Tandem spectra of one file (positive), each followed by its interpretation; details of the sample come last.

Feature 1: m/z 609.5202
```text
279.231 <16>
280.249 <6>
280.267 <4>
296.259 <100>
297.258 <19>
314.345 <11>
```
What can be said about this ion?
Tentative formulas, best first: C36H69N2O5+ (score 0.46, explains 87%). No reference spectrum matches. Elutes at 6.9 min.

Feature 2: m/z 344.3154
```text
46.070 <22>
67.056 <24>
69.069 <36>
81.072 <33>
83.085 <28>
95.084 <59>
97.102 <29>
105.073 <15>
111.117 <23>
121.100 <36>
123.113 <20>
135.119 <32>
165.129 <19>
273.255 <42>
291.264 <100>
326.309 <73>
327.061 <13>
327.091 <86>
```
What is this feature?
The ion is C20H42NO3+. Some main peaks are unassigned, so the spectrum may be mixed. Elutes at 6.9 min.

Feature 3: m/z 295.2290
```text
55.022 <18>
55.056 <32>
67.055 <48> = C5H7+
69.067 <14>
79.054 <43> = C6H7+
85.066 <20> = C5H9O+
91.057 <23>
92.061 <21>
93.072 <52>
95.047 <11>
95.086 <100> = C7H11+
107.051 <11> = C7H7O+
109.064 <25> = C7H9O+
121.063 <24>
121.102 <12> = C9H13+
125.059 <12> = C7H9O2+
152.119 <40>
248.084 <34>
```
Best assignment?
The ion is C18H31O3+. A better scan would help confirm this. Elutes at 6.9 min.

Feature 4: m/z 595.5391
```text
245.227 <17> = C18H29+
263.237 <22> = C18H31O+
280.264 <100> = C18H34NO+
297.262 <5>
```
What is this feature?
Best ion formula, uncertain: C36H71N2O4+. Elutes at 6.8 min.

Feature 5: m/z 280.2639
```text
55.056 <47>
67.056 <67>
69.071 <55> = C5H9+
79.055 <28> = C6H7+
81.071 <98> = C6H9+
83.086 <36> = C6H11+
91.055 <33> = C7H7+
93.071 <37> = C7H9+
95.086 <100> = C7H11+
97.102 <22> = C7H13+
105.069 <24> = C8H9+
107.085 <22> = C8H11+
109.101 <50> = C8H13+
119.085 <22> = C9H11+
123.116 <21> = C9H15+
133.101 <22> = C10H13+
245.225 <29> = C18H29+
263.234 <27>
```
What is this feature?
The ion is C18H34NO+. Class: Fatty Acyls. Elutes at 6.8 min.

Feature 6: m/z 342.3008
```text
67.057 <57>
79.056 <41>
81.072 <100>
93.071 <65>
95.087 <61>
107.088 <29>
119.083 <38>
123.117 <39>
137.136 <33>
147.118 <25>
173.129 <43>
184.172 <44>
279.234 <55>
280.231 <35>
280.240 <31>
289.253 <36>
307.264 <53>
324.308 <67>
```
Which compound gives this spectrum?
Best ion formula, uncertain: C20H40NO3+. Some main peaks are unassigned, so the spectrum may be mixed. Elutes at 6.8 min.

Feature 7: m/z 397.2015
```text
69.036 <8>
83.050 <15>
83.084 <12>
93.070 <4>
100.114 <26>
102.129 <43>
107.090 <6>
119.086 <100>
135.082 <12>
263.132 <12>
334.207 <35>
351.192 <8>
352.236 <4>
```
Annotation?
Best ion formula, uncertain: C24H29O5+. A better scan would help confirm this. Elutes at 6.9 min.

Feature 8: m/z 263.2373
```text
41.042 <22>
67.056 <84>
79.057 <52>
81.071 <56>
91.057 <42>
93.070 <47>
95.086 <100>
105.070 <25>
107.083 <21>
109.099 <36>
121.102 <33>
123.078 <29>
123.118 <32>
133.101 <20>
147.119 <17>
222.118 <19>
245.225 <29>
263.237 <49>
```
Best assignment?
The ion is C18H31O+. A better scan would help confirm this. Elutes at 7.0 min.

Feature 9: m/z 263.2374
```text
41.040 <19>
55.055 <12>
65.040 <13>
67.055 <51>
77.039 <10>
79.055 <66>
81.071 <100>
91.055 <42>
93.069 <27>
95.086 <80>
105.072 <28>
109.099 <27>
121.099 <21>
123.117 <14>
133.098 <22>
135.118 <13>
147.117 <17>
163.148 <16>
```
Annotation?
Tentative formulas, best first: C18H31O+ (score 0.72, explains 67%). If C18H31O+: assigned ions: 163.148 C12H19+, 147.117 C11H15+, 135.118 C10H15+, 123.117 C9H15+, 95.086 C7H11+, 93.069 C7H9+, 91.055 C7H7+, 81.071 C6H9+, 79.055 C6H7+, 77.039 C6H5+, 67.055 C5H7+, 55.055 C4H7+. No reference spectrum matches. Elutes at 6.8 min.

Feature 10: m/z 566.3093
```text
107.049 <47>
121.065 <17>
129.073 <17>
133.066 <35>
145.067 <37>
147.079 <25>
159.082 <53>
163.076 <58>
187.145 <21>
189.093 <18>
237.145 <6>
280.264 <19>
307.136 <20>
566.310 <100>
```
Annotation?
Tentative formulas, best first: C28H49NNaO7S+ (score 0.19, explains 100%). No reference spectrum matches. Elutes at 6.9 min.

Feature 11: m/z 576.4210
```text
95.090 <12>
114.093 <9> = C6H12NO+
133.097 <14>
147.119 <15>
149.026 <40>
199.173 <17>
245.229 <26> = C18H29+
251.131 <20>
263.238 <30> = C18H31O+
279.101 <21>
279.160 <21>
280.260 <100> = C16H35NNaO+
280.282 <10>
320.256 <22>
332.229 <8>
446.281 <9>
559.369 <39>
576.419 <60> = precursor
```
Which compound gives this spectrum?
Best ion formula, uncertain: C32H59NNaO6+. This ion alone may not settle the call. Elutes at 6.8 min.

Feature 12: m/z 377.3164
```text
80.051 <100> = C5H6N+
245.230 <11>
280.262 <20> = C18H34NO+
```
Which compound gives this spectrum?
Best ion formula, uncertain: C23H41N2O2+. Elutes at 6.8 min.

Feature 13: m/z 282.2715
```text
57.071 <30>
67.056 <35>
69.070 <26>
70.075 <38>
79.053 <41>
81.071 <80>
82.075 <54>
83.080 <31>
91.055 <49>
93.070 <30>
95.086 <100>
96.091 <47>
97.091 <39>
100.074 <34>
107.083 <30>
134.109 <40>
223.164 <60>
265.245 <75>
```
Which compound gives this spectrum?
Neutral losses: NH3 to 265.245. Low-mass fragments fit 81.071 C6H9+, 69.070 C5H9+, 67.056 C5H7+, 57.071 C4H9+. No confident formula. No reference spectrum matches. Elutes at 6.8 min.

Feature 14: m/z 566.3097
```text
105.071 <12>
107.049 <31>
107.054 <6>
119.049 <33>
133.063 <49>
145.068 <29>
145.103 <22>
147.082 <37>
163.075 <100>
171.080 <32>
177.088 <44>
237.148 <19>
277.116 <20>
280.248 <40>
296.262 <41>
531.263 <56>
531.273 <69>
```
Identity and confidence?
Neutral losses: H2O + NH3 to 531.273. Low-mass fragments fit 105.071 C8H9+. No confident formula. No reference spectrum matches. Elutes at 7.0 min.

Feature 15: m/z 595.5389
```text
245.227 <17> = C18H29+
263.238 <29> = C18H31O+
280.265 <100> = C18H34NO+
296.260 <8> = C18H34NO2+
297.263 <10>
298.263 <8>
318.242 <9> = C20H32NO2+
```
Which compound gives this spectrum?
Best ion formula, uncertain: C36H71N2O4+. Elutes at 7.0 min.

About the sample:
Source given for the study: unidentified soil organisms
MS platform: TripleTOF 5600
Sample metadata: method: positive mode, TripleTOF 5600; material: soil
Title: Nitrogen deposition soil samples
Repository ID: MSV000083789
